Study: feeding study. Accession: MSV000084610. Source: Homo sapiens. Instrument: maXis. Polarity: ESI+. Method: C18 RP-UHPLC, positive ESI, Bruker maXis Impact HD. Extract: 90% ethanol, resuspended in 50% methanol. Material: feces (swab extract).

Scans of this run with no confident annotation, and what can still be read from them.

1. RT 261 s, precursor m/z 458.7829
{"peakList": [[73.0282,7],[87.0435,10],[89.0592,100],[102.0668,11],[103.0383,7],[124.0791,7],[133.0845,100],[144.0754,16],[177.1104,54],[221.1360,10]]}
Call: Fragments with one fitting formula: 103.0383 C4H7O3+, 89.0592 C4H9O2+, 87.0435 C4H7O2+, 73.0282 C3H5O2+.

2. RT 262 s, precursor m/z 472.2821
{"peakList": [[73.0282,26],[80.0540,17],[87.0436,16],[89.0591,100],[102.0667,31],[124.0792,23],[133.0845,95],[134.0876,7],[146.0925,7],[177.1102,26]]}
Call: Fragments with one fitting formula: 89.0591 C4H9O2+, 87.0436 C4H7O2+, 73.0282 C3H5O2+.

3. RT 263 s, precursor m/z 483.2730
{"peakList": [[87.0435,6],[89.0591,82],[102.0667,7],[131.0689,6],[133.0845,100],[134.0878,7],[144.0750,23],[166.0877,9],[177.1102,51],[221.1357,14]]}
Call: Fragments with one fitting formula: 89.0591 C4H9O2+, 87.0435 C4H7O2+.

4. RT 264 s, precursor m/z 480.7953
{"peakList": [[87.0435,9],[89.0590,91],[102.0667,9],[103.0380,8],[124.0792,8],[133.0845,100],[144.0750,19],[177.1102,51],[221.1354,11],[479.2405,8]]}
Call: Fragments with one fitting formula: 103.0380 C4H7O3+, 89.0590 C4H9O2+, 87.0435 C4H7O2+.

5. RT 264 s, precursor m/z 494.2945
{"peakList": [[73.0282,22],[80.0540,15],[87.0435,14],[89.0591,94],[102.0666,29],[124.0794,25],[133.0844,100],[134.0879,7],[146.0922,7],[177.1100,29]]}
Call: Best ion formula, uncertain: C27H44NO5S+. A better scan would help confirm this.

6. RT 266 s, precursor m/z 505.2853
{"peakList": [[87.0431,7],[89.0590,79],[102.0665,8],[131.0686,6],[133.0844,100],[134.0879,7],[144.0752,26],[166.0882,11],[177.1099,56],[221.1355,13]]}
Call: The ion is C21H45O13+. A better scan would help confirm this. Some main peaks are unassigned, so the spectrum may be mixed.

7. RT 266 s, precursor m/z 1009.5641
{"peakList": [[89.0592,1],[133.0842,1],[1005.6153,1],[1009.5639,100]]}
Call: Best ion formula, uncertain: C42H89O26+. Another ion of the same compound would help confirm this.

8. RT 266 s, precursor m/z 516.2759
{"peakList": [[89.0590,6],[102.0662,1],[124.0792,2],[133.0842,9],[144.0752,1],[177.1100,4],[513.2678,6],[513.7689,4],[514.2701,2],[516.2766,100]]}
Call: Fragments with one fitting formula: 89.0590 C4H9O2+.
